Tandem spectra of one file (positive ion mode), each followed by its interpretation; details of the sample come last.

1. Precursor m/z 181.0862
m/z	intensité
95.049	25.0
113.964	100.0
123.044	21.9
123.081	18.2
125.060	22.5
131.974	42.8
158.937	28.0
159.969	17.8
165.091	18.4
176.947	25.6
Best ion formula, uncertain: C10H13O3+. Some main peaks are unassigned, so the spectrum may be mixed. It comes off at 233 s.

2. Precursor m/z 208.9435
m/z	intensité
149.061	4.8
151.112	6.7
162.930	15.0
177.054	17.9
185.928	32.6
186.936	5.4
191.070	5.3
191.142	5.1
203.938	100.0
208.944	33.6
Reads as inorganic or metal-containing ion. A better scan would help confirm this. It comes off at 289 s.

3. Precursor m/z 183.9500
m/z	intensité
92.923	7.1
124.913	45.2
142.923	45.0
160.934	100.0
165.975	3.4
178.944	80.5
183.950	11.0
Reads as inorganic or metal-containing ion. It comes off at 246 s.

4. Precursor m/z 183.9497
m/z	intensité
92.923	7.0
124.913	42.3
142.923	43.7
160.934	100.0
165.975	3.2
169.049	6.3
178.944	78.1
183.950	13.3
Reads as inorganic or metal-containing ion. It comes off at 217 s.

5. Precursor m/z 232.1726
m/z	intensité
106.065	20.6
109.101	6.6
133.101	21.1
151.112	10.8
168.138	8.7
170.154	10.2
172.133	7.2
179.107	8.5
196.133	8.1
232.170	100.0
Not annotated. It comes off at 426 s.

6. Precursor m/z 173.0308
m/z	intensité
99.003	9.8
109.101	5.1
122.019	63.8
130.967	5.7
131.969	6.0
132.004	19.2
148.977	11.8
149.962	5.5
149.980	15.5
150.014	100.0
Unassigned. It comes off at 317 s.

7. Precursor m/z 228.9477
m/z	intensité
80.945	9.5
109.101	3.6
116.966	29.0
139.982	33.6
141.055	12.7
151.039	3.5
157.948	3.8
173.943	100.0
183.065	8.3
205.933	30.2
Reads as inorganic or metal-containing ion. It comes off at 229 s.

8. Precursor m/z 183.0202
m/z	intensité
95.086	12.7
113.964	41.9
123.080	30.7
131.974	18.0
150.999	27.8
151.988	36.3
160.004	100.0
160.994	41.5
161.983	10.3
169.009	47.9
No confident match or formula. It comes off at 403 s.

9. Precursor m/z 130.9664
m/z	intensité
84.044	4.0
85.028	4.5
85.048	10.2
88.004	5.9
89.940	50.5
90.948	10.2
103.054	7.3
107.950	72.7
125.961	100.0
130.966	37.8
Reads as inorganic or metal-containing ion. It comes off at 218 s.

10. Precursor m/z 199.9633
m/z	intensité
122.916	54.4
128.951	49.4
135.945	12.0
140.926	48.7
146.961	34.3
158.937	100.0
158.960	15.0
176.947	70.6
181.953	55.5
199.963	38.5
Reads as inorganic or metal-containing ion. It comes off at 231 s.

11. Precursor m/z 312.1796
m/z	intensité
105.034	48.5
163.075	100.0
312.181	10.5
Best ion formula, uncertain: C16H26NO5+. It comes off at 416 s.
Fragment ions: 105.034: C7H5O+; 163.075: C10H11O2+ (loss of C6H15NO3); 312.181: C16H26NO5+ (precursor)

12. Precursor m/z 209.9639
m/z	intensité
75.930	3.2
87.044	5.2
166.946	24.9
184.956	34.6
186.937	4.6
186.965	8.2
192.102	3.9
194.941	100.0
Reads as inorganic or metal-containing ion. It comes off at 300 s.

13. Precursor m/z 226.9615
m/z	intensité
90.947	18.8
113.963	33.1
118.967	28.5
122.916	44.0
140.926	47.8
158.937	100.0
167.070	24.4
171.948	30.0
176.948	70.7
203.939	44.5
Not annotated. It comes off at 213 s.

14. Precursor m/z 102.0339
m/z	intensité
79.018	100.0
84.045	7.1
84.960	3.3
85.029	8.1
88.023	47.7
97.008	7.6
Unknown. It comes off at 236 s.

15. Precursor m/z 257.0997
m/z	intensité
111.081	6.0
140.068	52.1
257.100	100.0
Ion formula C10H18NaO6+; adduct and structure open. Another ion of the same compound would help confirm this. It comes off at 407 s.

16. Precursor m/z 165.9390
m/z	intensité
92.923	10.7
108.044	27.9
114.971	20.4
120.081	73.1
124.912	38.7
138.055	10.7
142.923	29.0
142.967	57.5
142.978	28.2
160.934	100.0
Reads as inorganic or metal-containing ion. It comes off at 299 s.

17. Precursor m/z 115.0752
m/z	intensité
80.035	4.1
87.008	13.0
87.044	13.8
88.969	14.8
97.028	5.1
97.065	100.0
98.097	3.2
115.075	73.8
Ion C6H11O2+, likely [M+H]+ of C6H10O2; structure open. A better scan would help confirm this. It comes off at 350 s.
Fragment ions: 87.044: C4H7O2+ (loss of C2H4); 97.065: C6H9O+ (loss of H2O); 115.075: C6H11O2+ (precursor)
Chance of each structure for C6H10O2 [M+H]+: Caprolactone, O=C1CCCCCO1: 0.15; 3-hexenoic acid, CCC=CCC(=O)O: 0.06; Cyclopentanecarboxylic acid, O=C(O)C1CCCC1: 0.04; 5-Hexanolide, CC1CCCC(=O)O1: 0.03; none of these: 0.72

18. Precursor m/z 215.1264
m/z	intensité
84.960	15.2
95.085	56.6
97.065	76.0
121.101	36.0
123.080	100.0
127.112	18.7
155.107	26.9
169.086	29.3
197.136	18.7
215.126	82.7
Neutral losses: C2H6O to 169.086. Tentative formulas, best first: C11H19O4+ (78% of fragment height). Assuming C11H19O4+: assigned ions: 169.086 C9H13O3+, 155.107 C9H15O2+, 127.112 C8H15O+, 123.080 C8H11O+, 121.101 C9H13+, 97.065 C6H9O+, 95.085 C7H11+. It comes off at 423 s.

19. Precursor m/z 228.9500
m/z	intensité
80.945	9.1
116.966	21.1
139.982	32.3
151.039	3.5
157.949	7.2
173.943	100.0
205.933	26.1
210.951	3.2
Reads as inorganic or metal-containing ion. It comes off at 218 s.

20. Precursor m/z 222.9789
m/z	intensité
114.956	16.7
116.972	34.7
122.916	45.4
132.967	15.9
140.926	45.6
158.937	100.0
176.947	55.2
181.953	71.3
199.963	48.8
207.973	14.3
Reads as inorganic or metal-containing ion. It comes off at 288 s.

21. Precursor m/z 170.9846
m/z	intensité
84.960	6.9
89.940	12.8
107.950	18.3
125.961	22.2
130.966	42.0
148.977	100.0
Reads as inorganic or metal-containing ion. It comes off at 277 s.

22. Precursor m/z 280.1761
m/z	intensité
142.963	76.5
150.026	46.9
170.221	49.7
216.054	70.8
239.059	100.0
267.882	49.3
Best ion formula, uncertain: C13H22N5O2+. It comes off at 407 s.

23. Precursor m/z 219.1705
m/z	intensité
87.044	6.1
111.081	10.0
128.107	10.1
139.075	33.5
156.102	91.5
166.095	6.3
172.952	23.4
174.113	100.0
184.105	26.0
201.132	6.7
Ion C10H23N2O3+, likely [M+NH4]+ of C10H19NO3; structure open. It comes off at 395 s.
Fragment ions: 87.044: C4H7O2+ (loss of C6H16N2O); 111.081: C7H11O+ (loss of C3H12N2O2); 128.107: C7H14NO+ (loss of C3H9NO2); 156.102: C8H14NO2+ (loss of C2H9NO); 174.113: C8H16NO3+ (loss of C2H7N)

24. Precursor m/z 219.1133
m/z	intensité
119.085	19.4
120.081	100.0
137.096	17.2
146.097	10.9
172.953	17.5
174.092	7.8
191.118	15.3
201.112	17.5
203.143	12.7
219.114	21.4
Ion C12H15N2O2+, likely [M+H]+ of C12H14N2O2; structure open. It comes off at 421 s.
Fragment ions: 119.085: C9H11+ (loss of C3H4N2O2); 120.081: C8H10N+ (loss of C4H5NO2); 137.096: C9H13O+ (loss of C3H2N2O); 146.097: C10H12N+ (loss of C2H3NO2); 174.092: C11H12NO+ (loss of CH3NO); 191.118: C11H15N2O+ (loss of CO); 219.114: C12H15N2O2+ (precursor)
Chance of each structure for C12H14N2O2 [M+H]+: Cyclo(L-Phe-Ala), CC1NC(=O)C(Cc2ccccc2)NC1=O: 0.10; none of these: 0.90

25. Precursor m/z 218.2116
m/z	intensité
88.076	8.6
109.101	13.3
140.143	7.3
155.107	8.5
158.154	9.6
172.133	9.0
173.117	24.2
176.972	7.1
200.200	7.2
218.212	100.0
Best ion formula, uncertain: C12H28NO2+. It comes off at 430 s.

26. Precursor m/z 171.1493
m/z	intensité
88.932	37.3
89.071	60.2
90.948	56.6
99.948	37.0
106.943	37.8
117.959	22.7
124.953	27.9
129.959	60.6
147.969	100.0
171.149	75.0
Best ion formula, uncertain: C9H19N2O+. This spectrum alone may not be enough to confirm it. Some main peaks are unassigned, so the spectrum may be mixed. It comes off at 216 s.

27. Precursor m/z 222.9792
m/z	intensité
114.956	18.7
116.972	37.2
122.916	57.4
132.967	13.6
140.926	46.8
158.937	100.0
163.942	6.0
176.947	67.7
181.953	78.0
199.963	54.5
Reads as inorganic or metal-containing ion. It comes off at 223 s.

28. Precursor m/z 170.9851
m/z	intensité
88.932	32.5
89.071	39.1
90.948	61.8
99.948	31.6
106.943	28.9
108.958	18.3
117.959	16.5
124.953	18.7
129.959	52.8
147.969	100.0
Reads as iron adduct ion (FeC4H7N2O2+). It comes off at 220 s.

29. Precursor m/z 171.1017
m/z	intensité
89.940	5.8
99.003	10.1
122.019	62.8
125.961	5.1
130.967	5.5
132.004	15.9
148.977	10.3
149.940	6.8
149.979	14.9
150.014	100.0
Ion formula C9H15O3+; adduct and structure open. A better scan would help confirm this. Some main peaks are unassigned, so the spectrum may be mixed. It comes off at 332 s.

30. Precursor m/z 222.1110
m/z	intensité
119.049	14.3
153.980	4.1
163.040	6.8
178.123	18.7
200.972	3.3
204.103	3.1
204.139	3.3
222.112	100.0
Ion C12H16NO3+, likely [M+H]+ of C12H15NO3; structure open. It comes off at 420 s.
Fragment ions: 119.049: C8H7O+ (loss of C4H9NO2); 163.040: C9H7O3+ (loss of C3H9N); 178.123: C11H16NO+ (loss of CO2); 204.103: C12H14NO2+ (loss of H2O); 222.112: C12H16NO3+ (precursor)
